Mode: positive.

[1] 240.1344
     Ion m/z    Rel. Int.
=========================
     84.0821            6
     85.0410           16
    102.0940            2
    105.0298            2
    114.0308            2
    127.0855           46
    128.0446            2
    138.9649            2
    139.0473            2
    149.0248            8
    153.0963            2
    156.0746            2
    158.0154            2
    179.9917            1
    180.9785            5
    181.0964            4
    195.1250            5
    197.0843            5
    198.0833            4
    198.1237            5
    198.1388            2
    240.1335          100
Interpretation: Tentative composition C11H18N3O3+. This scan alone may not settle the call. RT = 3.5 min

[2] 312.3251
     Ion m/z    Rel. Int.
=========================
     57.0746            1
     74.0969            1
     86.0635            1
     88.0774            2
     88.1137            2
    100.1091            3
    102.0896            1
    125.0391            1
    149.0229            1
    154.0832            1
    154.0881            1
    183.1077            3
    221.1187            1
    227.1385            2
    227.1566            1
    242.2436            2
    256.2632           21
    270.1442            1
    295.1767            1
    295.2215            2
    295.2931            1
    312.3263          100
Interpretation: Likely formula C20H41NO ([M+H]+, ion C20H42NO+). (p = 0.77). RT = 3.7 min.
Peaks:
- 256.2632 = C16H34NO+
- 312.3263 = precursor
Structure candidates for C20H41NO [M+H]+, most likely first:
- N-butylhexadecanamide, CCCCCCCCCCCCCCCC(=O)NCCCC: 39%
- other: 61%

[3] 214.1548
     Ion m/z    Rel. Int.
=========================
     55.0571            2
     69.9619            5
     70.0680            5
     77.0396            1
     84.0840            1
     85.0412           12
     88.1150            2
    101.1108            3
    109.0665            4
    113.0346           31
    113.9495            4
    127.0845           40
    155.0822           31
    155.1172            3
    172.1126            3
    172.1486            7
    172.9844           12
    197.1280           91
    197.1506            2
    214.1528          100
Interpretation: Losses from the precursor: NH3 to 197.1280, C3H9N to 155.0822. Fragments with one fitting formula: 113.0346 C4H5N2O2+. RT = 3.5 min

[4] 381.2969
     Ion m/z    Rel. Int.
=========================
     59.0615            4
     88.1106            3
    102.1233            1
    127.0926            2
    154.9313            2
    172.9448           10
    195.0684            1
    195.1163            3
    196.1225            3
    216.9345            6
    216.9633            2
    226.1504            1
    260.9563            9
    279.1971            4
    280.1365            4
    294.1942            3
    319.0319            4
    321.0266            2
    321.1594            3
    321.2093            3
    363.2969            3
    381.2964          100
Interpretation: Ion formula C21H42NaO4+; adduct and structure open. Another ion of the same compound would help confirm this. RT = 3.7 min

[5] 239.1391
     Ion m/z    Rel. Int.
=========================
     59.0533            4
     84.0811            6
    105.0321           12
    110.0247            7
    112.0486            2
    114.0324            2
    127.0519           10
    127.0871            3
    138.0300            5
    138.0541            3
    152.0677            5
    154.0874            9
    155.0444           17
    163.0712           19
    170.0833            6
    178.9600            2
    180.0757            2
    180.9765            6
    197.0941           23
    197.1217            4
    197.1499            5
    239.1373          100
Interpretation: Fragments with one fitting formula: 155.0444 C6H7N2O3+, 127.0871 C6H11N2O+, 84.0811 C5H10N+. Possible markers: 84.0811 (lysine or pipecolate immonium). RT = 3.5 min

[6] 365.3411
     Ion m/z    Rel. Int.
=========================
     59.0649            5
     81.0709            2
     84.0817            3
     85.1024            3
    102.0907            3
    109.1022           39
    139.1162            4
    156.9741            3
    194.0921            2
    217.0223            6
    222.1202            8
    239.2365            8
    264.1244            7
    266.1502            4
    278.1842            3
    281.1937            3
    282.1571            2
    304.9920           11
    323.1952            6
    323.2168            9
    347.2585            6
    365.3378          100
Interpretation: Fragments with one fitting formula: 84.0817 C5H10N+. RT = 3.6 min

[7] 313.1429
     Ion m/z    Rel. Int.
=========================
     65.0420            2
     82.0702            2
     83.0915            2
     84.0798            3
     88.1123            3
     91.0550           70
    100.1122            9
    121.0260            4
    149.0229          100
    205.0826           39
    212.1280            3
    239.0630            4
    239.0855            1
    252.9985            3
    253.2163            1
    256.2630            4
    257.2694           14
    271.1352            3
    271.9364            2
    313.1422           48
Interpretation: [M+H]+ of C19H20O4; a weak lead is Benzyl butyl phthalate, CCCCOC(=O)c1ccccc1C(=O)OCc1ccccc1 or something close to it. This scan alone may not settle the call. (p = 0.59). RT = 3.7 min.
Peaks:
- 91.0550 = C7H7+
- 149.0229 = C8H5O3+
- 313.1422 = precursor
Structure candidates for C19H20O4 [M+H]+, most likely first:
- Benzyl butyl phthalate, CCCCOC(=O)c1ccccc1C(=O)OCc1ccccc1: 59%
- 1-O-benzyl 2-O-(2-methylpropyl) benzene-1,2-dicarboxylate, CC(C)COC(=O)c1ccccc1C(=O)OCc1ccccc1: 4%
- other: 37%

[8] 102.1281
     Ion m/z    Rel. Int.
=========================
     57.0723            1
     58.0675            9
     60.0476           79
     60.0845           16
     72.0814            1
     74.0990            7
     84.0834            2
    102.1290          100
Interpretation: Tentative composition C6H16N+. RT = 3.4 min

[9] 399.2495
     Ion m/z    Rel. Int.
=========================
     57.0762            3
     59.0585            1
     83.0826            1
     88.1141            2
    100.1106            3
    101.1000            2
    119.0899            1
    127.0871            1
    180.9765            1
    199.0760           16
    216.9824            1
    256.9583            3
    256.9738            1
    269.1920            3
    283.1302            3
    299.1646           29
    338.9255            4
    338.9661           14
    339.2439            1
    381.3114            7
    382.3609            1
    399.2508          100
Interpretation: Ion formula C18H40O7P+; adduct and structure open. This scan alone may not settle the call. RT = 3.5 min

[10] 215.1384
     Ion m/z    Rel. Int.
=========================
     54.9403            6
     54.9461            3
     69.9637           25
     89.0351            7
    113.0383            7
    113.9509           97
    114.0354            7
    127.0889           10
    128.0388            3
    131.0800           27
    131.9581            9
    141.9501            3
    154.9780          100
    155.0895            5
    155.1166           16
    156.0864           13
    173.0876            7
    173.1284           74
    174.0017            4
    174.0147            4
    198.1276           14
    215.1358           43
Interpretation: Tentative composition C10H19N2O3+. Another ion of the same compound would help confirm this. Some main peaks are unassigned, so the spectrum may be mixed. RT = 3.5 min

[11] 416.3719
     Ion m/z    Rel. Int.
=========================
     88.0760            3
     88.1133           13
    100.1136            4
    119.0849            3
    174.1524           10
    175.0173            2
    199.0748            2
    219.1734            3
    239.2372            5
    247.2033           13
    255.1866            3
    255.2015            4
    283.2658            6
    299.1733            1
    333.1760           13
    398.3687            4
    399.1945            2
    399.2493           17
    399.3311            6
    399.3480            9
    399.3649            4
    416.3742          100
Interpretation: Tentative composition C24H50NO4+. This scan alone may not settle the call. RT = 3.6 min

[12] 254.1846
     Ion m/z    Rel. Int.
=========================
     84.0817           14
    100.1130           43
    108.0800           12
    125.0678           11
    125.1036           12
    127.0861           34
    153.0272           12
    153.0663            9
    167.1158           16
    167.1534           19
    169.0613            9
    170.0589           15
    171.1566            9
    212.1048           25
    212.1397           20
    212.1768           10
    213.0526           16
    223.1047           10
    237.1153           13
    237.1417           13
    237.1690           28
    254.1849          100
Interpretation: Fragments with one fitting formula: 108.0800 C7H10N+, 100.1130 C6H14N+, 84.0817 C5H10N+. Possible markers: 84.0817 (lysine or pipecolate immonium). RT = 3.5 min

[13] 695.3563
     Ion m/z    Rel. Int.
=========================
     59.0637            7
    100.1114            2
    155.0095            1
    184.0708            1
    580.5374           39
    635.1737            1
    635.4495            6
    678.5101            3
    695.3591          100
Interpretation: Tentative composition C35H57N2O8P2+. Another ion of the same compound would help confirm this. RT = 3.4 min

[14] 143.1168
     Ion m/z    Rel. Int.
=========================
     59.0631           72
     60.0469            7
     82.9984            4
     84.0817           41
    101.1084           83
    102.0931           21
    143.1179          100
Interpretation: Tentative composition C7H15N2O+. This spectrum alone may not be enough to confirm it. RT = 3.5 min

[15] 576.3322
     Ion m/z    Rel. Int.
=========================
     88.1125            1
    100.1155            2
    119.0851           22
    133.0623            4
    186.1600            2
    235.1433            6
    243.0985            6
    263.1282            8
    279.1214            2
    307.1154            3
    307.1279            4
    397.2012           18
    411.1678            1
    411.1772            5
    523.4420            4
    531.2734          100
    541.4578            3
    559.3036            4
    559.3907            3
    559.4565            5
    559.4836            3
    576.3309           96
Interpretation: Losses from the precursor: C2H7N to 531.2734. Fragments with one fitting formula: 119.0851 C9H11+. RT = 3.5 min

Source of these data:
Organism: Homo sapiens
Clinical group: healthy control
Material: plasma
Treatment: rest
Method: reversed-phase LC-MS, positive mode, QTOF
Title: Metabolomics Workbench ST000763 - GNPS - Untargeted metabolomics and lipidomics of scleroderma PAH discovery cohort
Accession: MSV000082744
